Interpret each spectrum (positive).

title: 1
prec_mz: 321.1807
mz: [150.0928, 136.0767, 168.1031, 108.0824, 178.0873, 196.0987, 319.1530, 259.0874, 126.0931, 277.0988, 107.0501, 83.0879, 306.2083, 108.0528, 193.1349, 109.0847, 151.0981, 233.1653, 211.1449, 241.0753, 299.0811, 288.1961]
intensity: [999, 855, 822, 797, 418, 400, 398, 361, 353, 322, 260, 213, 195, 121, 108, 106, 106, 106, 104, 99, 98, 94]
ann: ["C9H12NO+", "C8H10NO+", "C9H14NO2+", "C7H10N+", "C10H12NO2+", "C10H14NO3+", null, null, "C7H12NO+", null, "C7H7O+", null, null, null, "C11H17N2O+", null, null, "C14H21N2O+ loss of C3H4O3", "C11H19N2O2+", null, null, null]
Annotation: Ion C17H25N2O4+, likely [M+H]+ of C17H24N2O4; structure open. Estimated probability 0.83. tR 237 s.

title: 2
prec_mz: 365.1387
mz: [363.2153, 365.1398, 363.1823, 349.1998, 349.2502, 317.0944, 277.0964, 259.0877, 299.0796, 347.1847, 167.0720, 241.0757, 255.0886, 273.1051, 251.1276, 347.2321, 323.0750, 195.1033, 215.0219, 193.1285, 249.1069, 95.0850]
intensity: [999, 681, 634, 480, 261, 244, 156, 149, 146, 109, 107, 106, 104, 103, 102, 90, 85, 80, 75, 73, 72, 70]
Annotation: Composition C20H22NaO5+; not identified further. Another ion of the same compound would help confirm this. tR 238 s.

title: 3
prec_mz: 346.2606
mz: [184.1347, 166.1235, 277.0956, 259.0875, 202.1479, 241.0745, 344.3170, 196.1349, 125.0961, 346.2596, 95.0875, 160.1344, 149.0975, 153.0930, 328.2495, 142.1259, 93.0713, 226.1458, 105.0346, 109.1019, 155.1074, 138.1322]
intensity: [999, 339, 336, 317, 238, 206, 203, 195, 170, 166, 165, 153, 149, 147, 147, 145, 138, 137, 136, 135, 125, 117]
ann: ["C10H18NO2+", "C10H16NO+", null, null, null, null, null, null, "C8H13O+", "precursor", "C7H11+", "C8H18NO2+", "C10H13O+", "C9H13O2+", "C18H34NO4+ loss of H2O", null, "C7H9+", null, "C7H5O+", "C8H13+", "C9H15O2+", null]
Annotation: Ion C18H36NO5+, likely [M+H]+ of C18H35NO5; structure open. A better scan would help confirm this. Estimated probability 0.71. tR 239 s.

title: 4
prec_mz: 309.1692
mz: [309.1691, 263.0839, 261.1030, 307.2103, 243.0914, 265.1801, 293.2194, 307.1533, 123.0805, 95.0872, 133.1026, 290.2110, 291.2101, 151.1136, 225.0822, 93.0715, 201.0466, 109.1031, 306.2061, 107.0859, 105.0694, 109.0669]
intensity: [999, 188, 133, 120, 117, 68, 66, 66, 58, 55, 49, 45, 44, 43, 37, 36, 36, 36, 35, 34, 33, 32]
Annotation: Neutral losses: CO2 to 265.1801. Small ions: 151.1136 C10H15O+, 109.1031 C8H13+, 95.0872 C7H11+, 93.0715 C7H9+. tR 241 s.

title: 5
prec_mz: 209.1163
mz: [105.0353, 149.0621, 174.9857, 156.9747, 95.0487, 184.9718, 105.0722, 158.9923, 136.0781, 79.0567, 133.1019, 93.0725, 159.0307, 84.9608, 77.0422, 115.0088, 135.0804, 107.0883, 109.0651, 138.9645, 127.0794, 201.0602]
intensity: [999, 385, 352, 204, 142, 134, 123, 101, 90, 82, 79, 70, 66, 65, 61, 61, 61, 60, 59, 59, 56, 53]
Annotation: Ion C12H17O3+, likely [M+H]+ of C12H16O3; structure open. Some main peaks are unassigned, so the spectrum may be mixed. tR 242 s.

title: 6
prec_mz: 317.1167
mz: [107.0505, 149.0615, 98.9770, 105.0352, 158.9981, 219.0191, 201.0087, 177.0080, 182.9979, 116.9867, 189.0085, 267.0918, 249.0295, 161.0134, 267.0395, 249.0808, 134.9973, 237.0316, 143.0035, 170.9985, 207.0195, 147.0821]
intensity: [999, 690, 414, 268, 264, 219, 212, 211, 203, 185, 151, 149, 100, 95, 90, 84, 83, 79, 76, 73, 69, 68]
ann: ["C7H7O+", "C9H9O2+", null, "C7H5O+", null, "C12H8ClO2+ loss of C3H14O3", "C12H6ClO+", null, null, null, null, null, null, null, null, null, null, "C12H10ClO3+ loss of C3H12O2", null, null, null, "C10H11O+"]
Annotation: Ion C15H22ClO5+, likely [M+H]+ of C15H21ClO5; structure open. Estimated probability 0.82. tR 243 s.
Structure candidates for C15H21ClO5 [M+H]+, most likely first: 2-[2-[2-(2-chloroethoxy)ethoxy]ethoxy]ethyl benzoate, O=C(OCCOCCOCCOCCCl)c1ccccc1 (in silico) (0.13); none of these (0.87)

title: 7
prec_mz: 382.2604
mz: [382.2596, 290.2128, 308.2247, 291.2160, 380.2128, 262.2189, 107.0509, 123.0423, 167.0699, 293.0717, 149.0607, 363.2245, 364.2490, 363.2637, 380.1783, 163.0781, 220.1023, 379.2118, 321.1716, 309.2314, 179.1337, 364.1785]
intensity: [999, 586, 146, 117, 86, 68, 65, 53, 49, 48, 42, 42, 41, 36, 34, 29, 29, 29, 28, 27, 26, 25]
ann: ["precursor", "C18H28NO2+ loss of C3H8O3", "C18H30NO3+ loss of C3H6O2", null, null, "C17H28NO+", "C7H7O+", null, "C9H11O3+", null, "C9H9O2+", null, "C21H34NO4+ loss of H2O", null, null, null, null, null, null, null, null, null]
Annotation: Ion C21H36NO5+, likely [M+H]+ of C21H35NO5; structure open. Estimated probability 0.81. tR 244 s.

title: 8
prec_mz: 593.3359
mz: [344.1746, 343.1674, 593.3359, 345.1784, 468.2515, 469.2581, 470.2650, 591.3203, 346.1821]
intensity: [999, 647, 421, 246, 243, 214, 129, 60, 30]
ann: ["C22H22N3O+", null, "precursor", null, null, "C28H37O6+", null, null, null]
Annotation: Ion C33H45N4O6+, likely [M+H]+ of C33H44N4O6; structure open. Estimated probability 0.88. tR 245 s.
Structure candidates for C33H44N4O6 [M+H]+, most likely first: CCC1=C(C)C(=O)NC1CC1=NC(=Cc2[nH]c(CC3NC(=O)C(CC)C3C)c(C)c2CCC(=O)O)C(CCC(=O)O)=C1C (in silico) (0.12); CCC=C(C)C(Cc1[nH]c(C=C2N=C(CC3NC(=O)C(C)=C3CC)C(C)=C2CCC(=O)O)c(CCC(=O)O)c1C)NC=O (0.04); none of these (0.84)

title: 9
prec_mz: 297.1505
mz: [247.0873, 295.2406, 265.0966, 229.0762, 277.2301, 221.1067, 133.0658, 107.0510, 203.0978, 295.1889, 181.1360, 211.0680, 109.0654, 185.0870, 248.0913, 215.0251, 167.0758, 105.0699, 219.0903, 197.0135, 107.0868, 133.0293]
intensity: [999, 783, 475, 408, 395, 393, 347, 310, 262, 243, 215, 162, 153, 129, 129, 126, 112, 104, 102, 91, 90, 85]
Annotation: Tentative composition C19H21O3+. A better scan would help confirm this. Some main peaks are unassigned, so the spectrum may be mixed. tR 250 s.

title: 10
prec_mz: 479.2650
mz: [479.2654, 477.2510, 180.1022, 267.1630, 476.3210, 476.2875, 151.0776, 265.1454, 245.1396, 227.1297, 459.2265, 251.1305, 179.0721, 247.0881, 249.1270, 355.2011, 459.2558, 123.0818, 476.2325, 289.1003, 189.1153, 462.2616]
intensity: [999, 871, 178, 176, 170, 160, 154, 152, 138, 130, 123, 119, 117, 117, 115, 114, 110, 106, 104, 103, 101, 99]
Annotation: Composition C26H39O8+; not identified further. A better scan would help confirm this. tR 255 s.

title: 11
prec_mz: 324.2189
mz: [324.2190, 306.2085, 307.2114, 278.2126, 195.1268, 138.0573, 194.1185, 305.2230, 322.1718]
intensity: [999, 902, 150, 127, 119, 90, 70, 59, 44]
ann: ["precursor", "C18H28NO3+ loss of H2O", null, "C17H28NO2+ loss of CH2O2", null, null, "C11H16NO2+", null, null]
Annotation: Tentative composition C18H30NO4+. A better scan would help confirm this. Estimated probability 0.86. tR 255 s.

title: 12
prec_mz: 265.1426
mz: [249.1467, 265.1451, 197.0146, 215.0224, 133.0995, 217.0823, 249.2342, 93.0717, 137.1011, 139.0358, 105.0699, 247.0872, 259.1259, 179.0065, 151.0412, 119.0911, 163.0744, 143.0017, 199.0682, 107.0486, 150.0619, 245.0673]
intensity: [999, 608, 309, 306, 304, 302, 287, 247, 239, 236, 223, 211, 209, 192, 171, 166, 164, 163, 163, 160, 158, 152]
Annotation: Composition C15H21O4+; not identified further. A better scan would help confirm this. Some main peaks are unassigned, so the spectrum may be mixed. tR 258 s.

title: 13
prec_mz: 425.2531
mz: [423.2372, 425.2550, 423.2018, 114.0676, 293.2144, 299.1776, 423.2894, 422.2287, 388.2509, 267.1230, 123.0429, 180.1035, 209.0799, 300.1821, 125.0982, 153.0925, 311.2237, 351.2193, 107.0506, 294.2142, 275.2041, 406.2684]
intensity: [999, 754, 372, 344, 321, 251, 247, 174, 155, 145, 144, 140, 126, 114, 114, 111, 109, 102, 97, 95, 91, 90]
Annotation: No annotation. tR 258 s.

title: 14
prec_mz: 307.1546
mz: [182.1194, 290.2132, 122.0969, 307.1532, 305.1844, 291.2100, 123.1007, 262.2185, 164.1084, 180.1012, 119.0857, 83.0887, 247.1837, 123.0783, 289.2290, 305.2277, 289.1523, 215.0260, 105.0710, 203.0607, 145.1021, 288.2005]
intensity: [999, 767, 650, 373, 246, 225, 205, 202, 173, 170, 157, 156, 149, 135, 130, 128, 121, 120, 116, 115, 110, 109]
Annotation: Neutral losses: C6H10O5 to 145.1021. tR 259 s.

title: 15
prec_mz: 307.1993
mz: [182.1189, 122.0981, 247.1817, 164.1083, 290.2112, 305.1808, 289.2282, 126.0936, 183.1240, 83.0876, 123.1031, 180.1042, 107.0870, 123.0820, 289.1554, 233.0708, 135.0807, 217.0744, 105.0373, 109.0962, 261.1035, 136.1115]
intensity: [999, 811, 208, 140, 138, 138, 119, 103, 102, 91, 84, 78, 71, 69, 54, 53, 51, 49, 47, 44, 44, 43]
ann: ["C10H16NO2+", "C8H12N+", "C15H23N2O+ loss of C2H4O2", "C10H14NO+", null, null, null, null, null, null, null, "C10H14NO2+", "C8H11+", "C8H11O+", null, null, "C9H11O+", null, null, null, null, "C9H14N+"]
Annotation: Tentative composition C17H27N2O3+. Estimated probability 0.51. tR 260 s.

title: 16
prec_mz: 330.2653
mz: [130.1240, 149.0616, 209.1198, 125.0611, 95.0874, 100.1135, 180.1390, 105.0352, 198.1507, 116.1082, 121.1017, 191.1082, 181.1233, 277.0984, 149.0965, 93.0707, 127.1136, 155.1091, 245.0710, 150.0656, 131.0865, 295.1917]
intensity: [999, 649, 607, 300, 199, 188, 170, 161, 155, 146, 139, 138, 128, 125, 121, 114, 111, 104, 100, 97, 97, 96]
ann: ["C7H16NO+", "C9H9O2+", null, "C7H9O2+", "C7H11+", "C6H14N+", "C11H18NO+", "C7H5O+", "C11H20NO2+", "C6H14NO+", "C9H13+", null, "C11H17O2+", null, "C10H13O+", "C7H9+", "C8H15O+", null, null, null, "C10H11+", null]
Annotation: Tentative composition C18H36NO4+. Estimated probability 0.51. tR 260 s.

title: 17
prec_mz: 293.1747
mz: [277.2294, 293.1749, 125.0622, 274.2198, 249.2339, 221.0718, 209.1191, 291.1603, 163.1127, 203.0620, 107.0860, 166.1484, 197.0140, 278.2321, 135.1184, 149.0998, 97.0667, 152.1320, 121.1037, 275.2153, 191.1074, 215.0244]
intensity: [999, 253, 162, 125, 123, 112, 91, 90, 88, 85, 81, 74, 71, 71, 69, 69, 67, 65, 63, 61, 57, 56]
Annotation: Small ions: 135.1184 C10H15+, 97.0667 C6H9O+. tR 260 s.

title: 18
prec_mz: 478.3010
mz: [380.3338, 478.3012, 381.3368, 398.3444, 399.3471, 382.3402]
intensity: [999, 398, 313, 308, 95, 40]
ann: ["C27H42N+ loss of H2O4S", "precursor", null, "C27H44NO+ loss of SO3", null, null]
Annotation: Tentative composition C27H44NO4S+. Estimated probability 0.63. tR 263 s.

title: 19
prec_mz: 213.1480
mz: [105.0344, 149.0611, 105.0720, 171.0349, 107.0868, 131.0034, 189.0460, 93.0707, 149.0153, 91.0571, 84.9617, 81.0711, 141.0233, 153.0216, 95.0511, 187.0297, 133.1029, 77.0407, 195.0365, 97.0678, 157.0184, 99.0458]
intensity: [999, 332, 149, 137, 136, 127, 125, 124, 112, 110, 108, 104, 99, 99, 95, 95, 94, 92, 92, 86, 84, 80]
ann: ["C7H5O+", null, null, null, "C8H11+", null, null, "C7H9+", null, null, null, "C6H9+", null, null, "C6H7O+", null, "C10H13+ loss of C2H8O3", null, null, null, null, "C5H7O2+"]
Annotation: Tentative composition C12H21O3+. A better scan would help confirm this. Estimated probability 0.79. tR 263 s.

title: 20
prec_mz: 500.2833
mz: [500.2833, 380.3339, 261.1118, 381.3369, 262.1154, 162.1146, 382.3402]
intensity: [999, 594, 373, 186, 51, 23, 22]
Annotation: Tentative composition C27H43NNaO4S+. tR 264 s.

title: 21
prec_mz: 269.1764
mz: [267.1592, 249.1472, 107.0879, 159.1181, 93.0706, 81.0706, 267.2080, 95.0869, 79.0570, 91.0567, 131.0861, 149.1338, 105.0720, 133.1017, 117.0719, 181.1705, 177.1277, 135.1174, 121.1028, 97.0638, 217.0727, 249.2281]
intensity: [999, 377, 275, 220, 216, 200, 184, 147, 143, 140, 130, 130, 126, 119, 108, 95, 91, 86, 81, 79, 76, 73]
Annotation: Tentative composition C15H25O4+. A better scan would help confirm this. tR 266 s.

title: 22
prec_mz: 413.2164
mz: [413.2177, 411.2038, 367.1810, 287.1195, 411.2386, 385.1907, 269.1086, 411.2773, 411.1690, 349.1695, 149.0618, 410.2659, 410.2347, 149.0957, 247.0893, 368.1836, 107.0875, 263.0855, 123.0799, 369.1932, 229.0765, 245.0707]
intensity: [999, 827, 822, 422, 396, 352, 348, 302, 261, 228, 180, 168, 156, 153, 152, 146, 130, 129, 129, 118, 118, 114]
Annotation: Tentative composition C19H34NaO8+. Another ion of the same compound would help confirm this. Some main peaks are unassigned, so the spectrum may be mixed. tR 266 s.

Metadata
Organism or sample type: Homo sapiens
Mass spectrometer: impact
Study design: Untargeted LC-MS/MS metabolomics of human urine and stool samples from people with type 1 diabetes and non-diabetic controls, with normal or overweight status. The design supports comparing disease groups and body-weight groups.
Sample metadata: method: C18 RP-UHPLC, positive mode, Bruker Maxis Impact; material: Urine
Data set: SEED - Disease-associated microbial species, for disease diagnosis and preventionof Type I diabetes
